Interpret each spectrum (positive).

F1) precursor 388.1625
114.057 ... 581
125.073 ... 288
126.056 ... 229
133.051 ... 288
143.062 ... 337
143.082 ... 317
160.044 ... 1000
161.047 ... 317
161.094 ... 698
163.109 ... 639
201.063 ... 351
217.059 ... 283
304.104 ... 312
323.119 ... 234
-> Formula: undetermined. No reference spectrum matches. Elutes at 283 s.

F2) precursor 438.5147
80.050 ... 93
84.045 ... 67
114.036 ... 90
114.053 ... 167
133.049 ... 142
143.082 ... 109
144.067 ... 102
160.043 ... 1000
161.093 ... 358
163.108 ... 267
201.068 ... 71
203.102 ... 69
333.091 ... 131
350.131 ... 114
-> Small ions: 84.045 C4H6NO+, 80.050 C5H6N+. Formula: undetermined. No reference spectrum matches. Elutes at 286 s.

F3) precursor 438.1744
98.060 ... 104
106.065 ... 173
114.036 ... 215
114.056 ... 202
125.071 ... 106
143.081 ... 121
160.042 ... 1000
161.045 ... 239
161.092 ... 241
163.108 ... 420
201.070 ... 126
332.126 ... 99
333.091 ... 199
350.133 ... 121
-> Small ions: 114.056 C5H8NO2+. Formula: undetermined. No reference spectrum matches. Elutes at 289 s.

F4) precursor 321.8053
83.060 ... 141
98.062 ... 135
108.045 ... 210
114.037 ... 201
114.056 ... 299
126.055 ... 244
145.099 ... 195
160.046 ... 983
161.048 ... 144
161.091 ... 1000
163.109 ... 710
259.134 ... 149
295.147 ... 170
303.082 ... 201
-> Small ions: 114.056 C5H8NO2+. Formula: undetermined. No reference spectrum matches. Elutes at 293 s.

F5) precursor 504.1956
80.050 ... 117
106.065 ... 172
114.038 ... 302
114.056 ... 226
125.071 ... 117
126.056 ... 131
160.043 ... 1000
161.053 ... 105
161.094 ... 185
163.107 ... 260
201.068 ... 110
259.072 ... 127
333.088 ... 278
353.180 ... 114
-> Small ions: 114.056 C5H8NO2+, 80.050 C5H6N+. Formula: undetermined. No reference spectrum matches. Elutes at 295 s.

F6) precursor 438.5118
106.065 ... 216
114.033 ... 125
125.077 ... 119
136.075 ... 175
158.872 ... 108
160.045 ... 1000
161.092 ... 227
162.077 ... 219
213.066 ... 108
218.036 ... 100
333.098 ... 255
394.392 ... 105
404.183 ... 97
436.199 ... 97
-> Formula: undetermined. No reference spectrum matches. Elutes at 356 s.

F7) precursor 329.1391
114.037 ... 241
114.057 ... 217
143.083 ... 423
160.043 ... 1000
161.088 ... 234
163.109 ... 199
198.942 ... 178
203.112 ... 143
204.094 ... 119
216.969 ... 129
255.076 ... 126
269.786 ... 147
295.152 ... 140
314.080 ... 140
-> Neutral losses: H2S to 295.152. Formula: undetermined. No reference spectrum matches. Elutes at 365 s.

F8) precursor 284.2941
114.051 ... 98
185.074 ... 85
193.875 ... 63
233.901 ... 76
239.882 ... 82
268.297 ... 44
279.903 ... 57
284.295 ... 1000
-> Tentative composition C18H38NO+. Elutes at 728 s.

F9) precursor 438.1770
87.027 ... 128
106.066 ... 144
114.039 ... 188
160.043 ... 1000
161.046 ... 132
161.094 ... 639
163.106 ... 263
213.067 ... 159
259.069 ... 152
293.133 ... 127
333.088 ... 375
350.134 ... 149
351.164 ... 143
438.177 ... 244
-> Small ions: 163.106 C6H15N2O3+, 106.066 C7H8N+. Formula: undetermined. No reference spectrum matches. Elutes at 901 s.

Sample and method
Instrument: maXis
Run type: blank
Study: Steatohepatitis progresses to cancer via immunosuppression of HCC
Keywords: HCC, NAFLD, NASH
MassIVE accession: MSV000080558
